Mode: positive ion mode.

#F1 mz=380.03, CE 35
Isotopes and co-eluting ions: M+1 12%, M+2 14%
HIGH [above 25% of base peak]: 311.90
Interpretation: Reads as inorganic or metal-containing ion. A better scan would help confirm this. Confidence 0.78. Eluted at 1526 s.

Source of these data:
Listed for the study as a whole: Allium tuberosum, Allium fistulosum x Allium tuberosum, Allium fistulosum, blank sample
Mass spectrometer: LTQ-FT (Thermo Fisher Scientific)
Run details: cultivar: Kinumidori; tissue: leaf; organism: Allium tuberosum
Title: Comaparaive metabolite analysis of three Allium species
